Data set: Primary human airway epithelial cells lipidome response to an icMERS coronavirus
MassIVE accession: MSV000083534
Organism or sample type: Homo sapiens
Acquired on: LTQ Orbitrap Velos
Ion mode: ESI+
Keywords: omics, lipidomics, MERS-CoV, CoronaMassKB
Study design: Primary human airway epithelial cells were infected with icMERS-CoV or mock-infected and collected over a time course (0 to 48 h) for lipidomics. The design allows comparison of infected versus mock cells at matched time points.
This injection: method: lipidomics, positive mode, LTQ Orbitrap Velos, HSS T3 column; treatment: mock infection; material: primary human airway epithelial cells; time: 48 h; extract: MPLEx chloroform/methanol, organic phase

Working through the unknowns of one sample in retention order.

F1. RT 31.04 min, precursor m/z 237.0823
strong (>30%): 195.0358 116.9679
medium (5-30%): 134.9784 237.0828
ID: Likely calcium adduct ion: CaC8H21O3S+.

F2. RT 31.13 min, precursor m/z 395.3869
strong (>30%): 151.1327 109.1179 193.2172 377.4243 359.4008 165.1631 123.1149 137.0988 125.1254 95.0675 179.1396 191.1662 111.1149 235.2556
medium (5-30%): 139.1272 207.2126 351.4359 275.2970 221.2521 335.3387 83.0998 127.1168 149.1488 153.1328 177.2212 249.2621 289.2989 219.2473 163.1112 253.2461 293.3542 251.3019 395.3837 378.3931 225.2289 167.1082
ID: Ion formula C26H51O2+; adduct and structure open. This scan alone may not settle the call. Some main peaks are unassigned, so the spectrum may be mixed.

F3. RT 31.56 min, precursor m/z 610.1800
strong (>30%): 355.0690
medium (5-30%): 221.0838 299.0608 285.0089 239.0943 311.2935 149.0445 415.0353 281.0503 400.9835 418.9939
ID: Likely siloxane background ion.

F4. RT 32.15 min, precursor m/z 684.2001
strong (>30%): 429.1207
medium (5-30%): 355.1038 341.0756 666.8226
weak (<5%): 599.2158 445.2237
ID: Likely siloxane background ion. This scan alone may not settle the call.

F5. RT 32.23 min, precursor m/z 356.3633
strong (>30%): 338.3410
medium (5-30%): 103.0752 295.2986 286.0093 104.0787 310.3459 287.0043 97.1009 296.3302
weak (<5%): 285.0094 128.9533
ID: Low-mass fragments fit 103.0752 C5H11O2+, 97.1009 C7H13+.

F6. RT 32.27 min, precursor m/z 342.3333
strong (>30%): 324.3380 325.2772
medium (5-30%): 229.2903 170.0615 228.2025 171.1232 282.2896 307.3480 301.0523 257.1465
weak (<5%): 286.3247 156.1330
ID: Tentative composition C21H44NO2+. This scan alone may not settle the call. Some main peaks are unassigned, so the spectrum may be mixed.

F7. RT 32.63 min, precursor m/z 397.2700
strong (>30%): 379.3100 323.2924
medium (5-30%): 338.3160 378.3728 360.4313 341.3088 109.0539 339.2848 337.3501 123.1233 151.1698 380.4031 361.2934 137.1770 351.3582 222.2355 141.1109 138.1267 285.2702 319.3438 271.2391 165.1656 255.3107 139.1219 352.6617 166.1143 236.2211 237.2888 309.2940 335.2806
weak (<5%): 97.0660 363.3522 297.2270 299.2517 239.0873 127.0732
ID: Low-mass fragments fit 139.1219 C8H15N2+, 138.1267 C9H16N+.

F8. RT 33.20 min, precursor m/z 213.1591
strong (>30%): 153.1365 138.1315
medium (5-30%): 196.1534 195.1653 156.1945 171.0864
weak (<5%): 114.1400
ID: Ion formula C11H21N2O2+; adduct and structure open. This scan alone may not settle the call. Some main peaks are unassigned, so the spectrum may be mixed.

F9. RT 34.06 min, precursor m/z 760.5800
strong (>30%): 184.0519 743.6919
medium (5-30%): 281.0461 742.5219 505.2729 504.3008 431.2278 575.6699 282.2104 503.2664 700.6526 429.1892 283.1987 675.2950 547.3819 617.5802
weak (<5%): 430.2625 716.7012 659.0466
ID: Tentative composition C42H83NO8P+. This scan alone may not settle the call.

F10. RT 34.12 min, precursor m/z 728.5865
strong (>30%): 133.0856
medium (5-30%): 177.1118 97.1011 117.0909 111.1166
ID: [M+NH4]+ of C38H78O11; a weak lead is CCCCCCCCCCCCCCCCCCOCCOCCOCCOCCOCCOCCOCCOCCOCCOCCO or something close to it. Class: Organooxygen compounds.
Candidates for C38H78O11 [M+NH4]+, with the chance of each: 0.51 CCCCCCCCCCCCCCCCCCOCCOCCOCCOCCOCCOCCOCCOCCOCCOCCO | 0.49 other
Peak formulas, by exact mass: 117.0909 C6H13O2+ | 111.1166 C8H15+ | 97.1011 C7H13+

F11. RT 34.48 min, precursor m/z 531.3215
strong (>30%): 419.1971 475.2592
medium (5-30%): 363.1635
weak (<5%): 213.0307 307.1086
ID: Tentative composition C31H48O5P+.
Peak formulas, by exact mass: 475.2592 C27H40O5P+ (loss of C4H8) | 419.1971 C23H32O5P+ (loss of C8H16) | 307.1086 C16H20O4P+ | 213.0307 C9H10O4P+

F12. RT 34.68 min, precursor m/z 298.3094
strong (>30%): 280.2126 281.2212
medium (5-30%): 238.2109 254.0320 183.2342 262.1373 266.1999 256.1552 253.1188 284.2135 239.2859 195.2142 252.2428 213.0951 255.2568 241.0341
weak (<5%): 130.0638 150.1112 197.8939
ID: Tentative composition C19H40NO+.

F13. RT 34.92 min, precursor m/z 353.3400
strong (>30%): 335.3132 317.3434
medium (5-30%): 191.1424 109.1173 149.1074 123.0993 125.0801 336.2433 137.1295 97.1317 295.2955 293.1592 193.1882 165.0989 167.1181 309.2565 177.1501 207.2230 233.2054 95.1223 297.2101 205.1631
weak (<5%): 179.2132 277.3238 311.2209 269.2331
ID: Ion formula C23H45O2+; adduct and structure open. This scan alone may not settle the call. Some main peaks are unassigned, so the spectrum may be mixed.

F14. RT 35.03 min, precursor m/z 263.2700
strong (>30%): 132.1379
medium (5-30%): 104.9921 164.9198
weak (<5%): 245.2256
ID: Tentative composition C14H35N2O2+.
Peak formulas, by exact mass: 132.1379 C7H18NO+ (loss of C7H17NO)

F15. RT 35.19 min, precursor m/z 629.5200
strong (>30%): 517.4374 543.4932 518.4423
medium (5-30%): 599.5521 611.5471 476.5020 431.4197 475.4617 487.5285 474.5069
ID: Ranked ion formulas (unconfirmed): C34H69N4O6+ (score 0.12, explains 55%).

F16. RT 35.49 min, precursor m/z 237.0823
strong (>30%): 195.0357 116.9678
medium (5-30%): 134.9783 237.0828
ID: Likely calcium adduct ion: CaC8H21O3S+.
